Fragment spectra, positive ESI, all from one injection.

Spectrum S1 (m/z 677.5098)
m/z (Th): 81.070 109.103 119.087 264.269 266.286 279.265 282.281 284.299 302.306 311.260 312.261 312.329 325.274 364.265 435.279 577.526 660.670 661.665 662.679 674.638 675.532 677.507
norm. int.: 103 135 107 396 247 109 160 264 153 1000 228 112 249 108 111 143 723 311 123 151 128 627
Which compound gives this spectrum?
C37H70N2NaO7+; most likely C37H70N2O7 as [M+Na]+. No structure assigned. This scan alone may not settle the call. Eluted at 10.2 min.
Chance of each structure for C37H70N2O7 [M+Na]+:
  CC(C)CCCCCCCCCCCC(=O)OC(CCCCCCCCCCCC(C)C)CC(=O)NCC(=O)NC(CO)C(=O)O 39%
  NAGlySer 15:0/17:0, CCCCCCCCCCCCCCC(=O)OC(CCCCCCCC)CCCCCCCC(=O)NCC(=O)NC(CO)C(=O)O 6%
  CCCC(C)CCCCCCCCCC(CC(=O)NCC(=O)NC(CO)C(=O)O)OC(=O)CCCCCCCCCCCC(C)C 4%
  not listed 51%
Peaks:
  m/z 677.507 precursor
  m/z 577.526 C34H70N2NaO3+ loss of C3O4
  m/z 312.329 C20H42NO+
  m/z 311.260 C19H35O3+
  m/z 302.306 C18H40NO2+
  m/z 282.281 C18H36NO+
  m/z 279.265 C17H36NaO+
  m/z 266.286 C18H36N+
  m/z 119.087 C9H11+
  m/z 109.103 C8H13+
  m/z 81.070 C6H9+

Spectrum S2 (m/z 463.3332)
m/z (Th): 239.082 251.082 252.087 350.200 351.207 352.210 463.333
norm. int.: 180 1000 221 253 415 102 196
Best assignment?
[M+H]+ of C30H42N2O2; a weak lead is 1,4-bis(octylamino)anthracene-9,10-dione, CCCCCCCCNc1ccc(NCCCCCCCC)c2c1C(=O)c1ccccc1C2=O or something close to it. Eluted at 10.2 min.
Chance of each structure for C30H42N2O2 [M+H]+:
  1,4-bis(octylamino)anthracene-9,10-dione, CCCCCCCCNc1ccc(NCCCCCCCC)c2c1C(=O)c1ccccc1C2=O 26%
  1,4-bis(2-ethylhexylamino)anthracene-9,10-dione, CCCCC(CC)CNc1ccc(NCC(CC)CCCC)c2c1C(=O)c1ccccc1C2=O 26%
  not listed 48%
Peaks:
  m/z 463.333 precursor
  m/z 351.207 C22H27N2O2+ loss of C8H16
  m/z 350.200 C22H26N2O2+•
  m/z 251.082 C15H11N2O2+
  m/z 239.082 C14H11N2O2+

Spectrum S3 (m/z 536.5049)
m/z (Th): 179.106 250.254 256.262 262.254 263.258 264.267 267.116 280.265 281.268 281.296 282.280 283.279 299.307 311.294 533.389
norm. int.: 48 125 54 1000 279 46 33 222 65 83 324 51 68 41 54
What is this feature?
A weak lead: Cer 34:2;O2, C34H65NO3, [M+H]+. Eluted at 10.2 min.
Peaks:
  m/z 311.294 C20H39O2+
  m/z 282.280 C18H36NO+
  m/z 280.265 C18H34NO+
  m/z 262.254 C18H32N+
  m/z 250.254 C17H32N+

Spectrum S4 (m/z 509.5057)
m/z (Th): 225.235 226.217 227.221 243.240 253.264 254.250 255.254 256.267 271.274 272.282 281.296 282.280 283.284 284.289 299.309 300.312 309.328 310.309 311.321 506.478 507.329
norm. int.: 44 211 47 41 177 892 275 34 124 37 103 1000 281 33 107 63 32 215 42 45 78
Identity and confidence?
[M+H]+ of C32H64N2O2; a weak lead is N-[2-(tetradecanoylamino)ethyl]hexadecanamide, CCCCCCCCCCCCCCCC(=O)NCCNC(=O)CCCCCCCCCCCCC or something close to it. Eluted at 10.6 min.
Chance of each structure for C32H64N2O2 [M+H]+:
  N-[2-(tetradecanoylamino)ethyl]hexadecanamide, CCCCCCCCCCCCCCCC(=O)NCCNC(=O)CCCCCCCCCCCCC 50%
  not listed 50%
Peaks:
  m/z 310.309 C20H40NO+ loss of C12H25NO
  m/z 299.309 C18H39N2O+
  m/z 282.280 C18H36NO+
  m/z 281.296 C18H37N2+
  m/z 271.274 C16H35N2O+
  m/z 254.250 C16H32NO+
  m/z 253.264 C16H33N2+
  m/z 226.217 C14H28NO+
  m/z 225.235 C14H29N2+

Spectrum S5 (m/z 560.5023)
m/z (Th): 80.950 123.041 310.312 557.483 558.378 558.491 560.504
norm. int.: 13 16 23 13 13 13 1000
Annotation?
Composition C34H67NNaO3+; not identified further. This ion alone may not settle the call. Eluted at 10.7 min.

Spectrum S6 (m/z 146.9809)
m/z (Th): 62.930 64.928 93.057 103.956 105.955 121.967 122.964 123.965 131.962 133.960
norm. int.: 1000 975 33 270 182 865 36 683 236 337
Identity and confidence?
Reads as inorganic or metal-containing ion. Eluted at 10.9 min.

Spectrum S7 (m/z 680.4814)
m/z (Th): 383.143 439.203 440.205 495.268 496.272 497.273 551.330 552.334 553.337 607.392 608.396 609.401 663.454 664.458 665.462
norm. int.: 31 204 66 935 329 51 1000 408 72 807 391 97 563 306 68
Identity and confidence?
[M+NH4]+ of C42H63O4P, probably Tris(2,4-di-tert-butylphenyl)phosphate, CC(C)(C)c1ccc(OP(=O)(Oc2ccc(C(C)(C)C)cc2C(C)(C)C)Oc2ccc(C(C)(C)C)cc2C(C)(C)C)c(C(C)(C)C)c1. Class: Organic phosphoric acids and derivatives. Eluted at 11.0 min.
Chance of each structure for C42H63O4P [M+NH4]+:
  Tris(2,4-di-tert-butylphenyl)phosphate, CC(C)(C)c1ccc(OP(=O)(Oc2ccc(C(C)(C)C)cc2C(C)(C)C)Oc2ccc(C(C)(C)C)cc2C(C)(C)C)c(C(C)(C)C)c1 83%
  not listed 17%
Peaks:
  m/z 663.454 C42H64O4P+ loss of NH3
  m/z 607.392 C38H56O4P+ loss of C4H11N
  m/z 551.330 C34H48O4P+ loss of C8H19N
  m/z 495.268 C30H40O4P+ loss of C12H27N
  m/z 439.203 C26H32O4P+

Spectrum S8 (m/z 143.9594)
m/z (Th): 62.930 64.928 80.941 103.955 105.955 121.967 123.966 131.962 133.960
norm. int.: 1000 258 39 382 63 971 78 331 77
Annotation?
Reads as inorganic or metal-containing ion. Eluted at 11.3 min.

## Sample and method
Organism: Homo sapiens
Mass spectrometer: maXis
Time: time point 9
Material: saliva
Extract: methanol
Dataset: SEED - Saliva Metabolomics
